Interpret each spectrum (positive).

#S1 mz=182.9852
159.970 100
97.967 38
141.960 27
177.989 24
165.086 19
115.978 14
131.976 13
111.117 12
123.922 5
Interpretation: Likely inorganic or metal-containing ion. (p = 0.80). RT = 51 s

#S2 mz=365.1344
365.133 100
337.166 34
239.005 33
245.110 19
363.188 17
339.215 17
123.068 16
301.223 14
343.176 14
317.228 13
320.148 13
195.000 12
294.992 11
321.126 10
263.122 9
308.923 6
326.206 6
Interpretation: Composition C20H22NaO5+; not identified further. Another ion of the same compound would help confirm this. Much of the strong signal is not assigned to this ion. RT = 57 s

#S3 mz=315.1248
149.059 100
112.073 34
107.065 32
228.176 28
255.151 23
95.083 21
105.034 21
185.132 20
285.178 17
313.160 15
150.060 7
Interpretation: Best ion formula, uncertain: C18H19O5+. This scan alone may not settle the call. RT = 61 s

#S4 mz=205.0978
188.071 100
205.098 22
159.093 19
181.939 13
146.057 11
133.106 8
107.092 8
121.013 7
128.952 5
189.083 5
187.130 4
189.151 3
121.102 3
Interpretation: Tentatively Tryptophan, NC(Cc1c[nH]c2ccccc12)C(=O)O or a related isomer (C11H12N2O2, [M+H]+). This scan alone may not settle the call. (p = 0.62). RT = 48 s.
Structure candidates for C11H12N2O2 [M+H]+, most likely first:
- Tryptophan, NC(Cc1c[nH]c2ccccc12)C(=O)O: 41%
- 2-(1H-indol-3-ylmethylamino)acetic acid, O=C(O)CNCc1c[nH]c2ccccc12: 9%
- not listed: 50%
Peaks:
- 205.098 = precursor
- 188.071 = C11H10NO2+ (NH3 lost)

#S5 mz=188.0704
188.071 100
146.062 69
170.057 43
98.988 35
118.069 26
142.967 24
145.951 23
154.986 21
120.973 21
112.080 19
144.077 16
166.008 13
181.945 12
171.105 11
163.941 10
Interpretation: Composition C11H10NO2+; not identified further. Much of the strong signal is not assigned to this ion. RT = 53 s

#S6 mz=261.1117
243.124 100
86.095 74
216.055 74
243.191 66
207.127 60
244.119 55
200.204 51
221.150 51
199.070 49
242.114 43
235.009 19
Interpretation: Precursor loses C2H7N to 216.055. By mass alone: 86.095 C5H12N+. Commonly read as 86.095 (leucine or isoleucine immonium), though other structures fit. RT = 59 s

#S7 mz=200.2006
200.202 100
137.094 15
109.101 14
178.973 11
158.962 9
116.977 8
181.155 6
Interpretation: Best ion formula, uncertain: C12H26NO+. RT = 53 s

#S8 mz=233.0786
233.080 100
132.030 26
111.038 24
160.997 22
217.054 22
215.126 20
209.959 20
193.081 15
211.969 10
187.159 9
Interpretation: Best ion formula, uncertain: C11H14NaO4+. This scan alone may not settle the call. RT = 53 s

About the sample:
Source: Homo sapiens
Instrument: maXis
Preparation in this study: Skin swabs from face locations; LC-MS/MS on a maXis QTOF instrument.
Material: facial skin swab
Time: day 14, 24 hours after use
Treatment: Colgate facial cleanser
Project: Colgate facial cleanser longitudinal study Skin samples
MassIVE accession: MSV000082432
